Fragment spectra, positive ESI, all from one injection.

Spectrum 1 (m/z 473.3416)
<133.085, 36>
<144.077, 24>
<166.091, 23>
<177.111, 23>
<178.114, 24>
<333.189, 54> "C14H30NaO7+"
<473.344, 999> "precursor"
ID: Ion formula probably C24H50NaO7+. Another ion of the same compound would help confirm this. Elutes at 8.9 min.

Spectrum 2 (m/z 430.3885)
<311.294, 999> "C20H39O2+"
<312.297, 217>
<313.299, 46>
<430.388, 77> "precursor"
ID: Tentatively bis(2-hydroxyethyl)-methyl-(2-octadecanoyloxyethyl)azanium, CCCCCCCCCCCCCCCCCC(=O)OCC[N+](C)(CCO)CCO or a related isomer (C25H52NO4, [M]+). Elutes at 9.0 min.
Chance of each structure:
- bis(2-hydroxyethyl)-methyl-(2-octadecanoyloxyethyl)azanium, CCCCCCCCCCCCCCCCCC(=O)OCC[N+](C)(CCO)CCO as [M]+, p=62%
- 2-(2-prop-2-enoxyethoxy)ethyl octadecanoate, C=CCOCCOCCOC(=O)CCCCCCCCCCCCCCCCC as [M+NH4]+, p=4%
- 2-[2-[2-(methylamino)ethoxy]ethoxy]ethyl octadecanoate, CCCCCCCCCCCCCCCCCC(=O)OCCOCCOCCNC as [M+H]+, p=3%
- something else, p=31%

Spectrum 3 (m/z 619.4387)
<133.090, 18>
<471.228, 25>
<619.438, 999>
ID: Composition C31H64NaO10+; not identified further. Another ion of the same compound would help confirm this. Elutes at 9.1 min.

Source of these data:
Organism listed for the study: Homo sapiens
Acquired on: maXis
Material: child mattress dust
Health: no asthma
Study: Mattress Dust
